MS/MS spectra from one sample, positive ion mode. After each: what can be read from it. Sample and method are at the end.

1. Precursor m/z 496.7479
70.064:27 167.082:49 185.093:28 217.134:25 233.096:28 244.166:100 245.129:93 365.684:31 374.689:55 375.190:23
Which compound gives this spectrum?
Small ions: 167.082 C8H11N2O2+. Formula: undetermined. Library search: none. RT = 4.1 min

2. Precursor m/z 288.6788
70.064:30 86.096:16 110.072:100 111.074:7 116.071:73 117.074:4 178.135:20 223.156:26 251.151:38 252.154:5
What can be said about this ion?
Small ions: 86.096 C5H12N+. Formula: undetermined. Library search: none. RT = 4.1 min

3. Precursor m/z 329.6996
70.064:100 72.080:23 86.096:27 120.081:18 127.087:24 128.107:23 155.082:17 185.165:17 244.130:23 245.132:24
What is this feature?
Small ions: 128.107 C7H14NO+, 127.087 C6H11N2O+. Formula: undetermined. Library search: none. RT = 4.1 min

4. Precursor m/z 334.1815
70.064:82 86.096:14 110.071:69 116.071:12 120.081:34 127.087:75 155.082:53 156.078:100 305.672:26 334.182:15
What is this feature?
Small ions: 155.082 C7H11N2O2+, 127.087 C6H11N2O+, 116.071 C5H10NO2+, 110.071 C5H8N3+, 86.096 C5H12N+. Formula: undetermined. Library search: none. RT = 4.1 min

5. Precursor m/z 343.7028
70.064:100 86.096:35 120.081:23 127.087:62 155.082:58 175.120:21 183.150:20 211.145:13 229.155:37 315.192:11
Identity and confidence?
Small ions: 127.087 C6H11N2O+, 86.096 C5H12N+. Formula: undetermined. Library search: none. RT = 4.1 min

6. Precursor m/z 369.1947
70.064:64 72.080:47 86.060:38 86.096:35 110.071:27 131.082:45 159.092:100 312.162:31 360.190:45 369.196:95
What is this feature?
Small ions: 159.092 C10H11N2+, 131.082 C5H11N2O2+, 110.071 C5H8N3+, 86.096 C5H12N+, 86.060 C4H8NO+. Formula: undetermined. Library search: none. RT = 4.1 min

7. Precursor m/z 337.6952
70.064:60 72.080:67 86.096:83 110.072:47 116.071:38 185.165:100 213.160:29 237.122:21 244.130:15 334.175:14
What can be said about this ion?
Small ions: 116.071 C5H10NO2+, 110.072 C5H8N3+, 86.096 C5H12N+. Formula: undetermined. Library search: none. RT = 4.1 min

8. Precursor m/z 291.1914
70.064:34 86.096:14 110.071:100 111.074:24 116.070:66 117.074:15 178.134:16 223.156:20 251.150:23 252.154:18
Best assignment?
Tentative composition C13H27N2O5+. Much of the strong signal is not assigned to this ion. RT = 4.2 min

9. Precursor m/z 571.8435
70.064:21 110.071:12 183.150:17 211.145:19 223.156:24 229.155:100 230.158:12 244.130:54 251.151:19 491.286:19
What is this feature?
Small ions: 110.071 C5H8N3+. Formula: undetermined. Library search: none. RT = 4.3 min

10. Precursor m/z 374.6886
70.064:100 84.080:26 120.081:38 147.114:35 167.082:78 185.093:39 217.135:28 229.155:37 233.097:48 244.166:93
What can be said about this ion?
Small ions: 167.082 C8H11N2O2+, 84.080 C5H10N+. Formula: undetermined. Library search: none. RT = 4.3 min

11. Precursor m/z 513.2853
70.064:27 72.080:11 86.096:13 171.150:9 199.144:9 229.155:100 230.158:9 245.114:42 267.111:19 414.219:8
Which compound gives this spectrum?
Small ions: 171.150 C9H19N2O+, 86.096 C5H12N+. Formula: undetermined. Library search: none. RT = 4.4 min

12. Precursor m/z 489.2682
70.064:50[C4H8N+] 116.071:15[C5H10NO2+] 120.081:17 136.076:32[C8H10NO+] 183.150:11 229.155:48 233.129:21[C13H17N2O2+] 245.129:100[C14H17N2O2+] 246.132:15 489.270:38[precursor]
Identity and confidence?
Tentatively CC(C)CC(N)C(=O)N1CCCC1C(=O)NC(Cc1ccc(O)cc1)C(=O)N1CCCC1C(=O)O or a related isomer (C25H36N4O6, [M+H]+). Class: Polypeptides. RT = 4.4 min.
Candidates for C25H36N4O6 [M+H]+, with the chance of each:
  CC(C)CC(N)C(=O)N1CCCC1C(=O)NC(Cc1ccc(O)cc1)C(=O)N1CCCC1C(=O)O, p=0.20
  CCC(C)C(N)C(=O)N1CCCC1C(=O)NC(Cc1ccc(O)cc1)C(=O)N1CCCC1C(=O)O (in silico), p=0.03
  other, p=0.77

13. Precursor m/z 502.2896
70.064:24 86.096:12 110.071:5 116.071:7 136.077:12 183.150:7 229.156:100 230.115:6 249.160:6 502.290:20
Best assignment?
Small ions: 136.077 C8H10NO+, 116.071 C5H10NO2+, 110.071 C5H8N3+, 86.096 C5H12N+. Formula: undetermined. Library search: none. RT = 4.4 min

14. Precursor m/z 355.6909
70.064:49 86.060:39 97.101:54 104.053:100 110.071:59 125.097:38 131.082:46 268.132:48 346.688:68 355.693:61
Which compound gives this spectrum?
Small ions: 131.082 C5H11N2O2+, 125.097 C8H13O+, 110.071 C5H8N3+, 97.101 C7H13+, 86.060 C4H8NO+. Formula: undetermined. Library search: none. RT = 4.5 min

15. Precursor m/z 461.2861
70.064:46 110.072:100[C5H8N3+] 136.076:32[C8H10NO+] 178.135:28[C10H16N3+] 183.150:17 223.156:38[C11H19N4O+] 251.151:50[C12H19N4O2+] 263.140:27[C14H19N2O3+] 459.261:20 461.286:53[precursor]
Annotation?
Tentative composition C23H37N6O4+. RT = 4.5 min

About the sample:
Sample origin: Burkholderia
Mass spectrometer: impact
Extract: solid-phase extraction
Medium: LB
Time: 48 h
Strain: Burkholderia dolosa AU1058
Project: Burkholderia trimethoprim LB
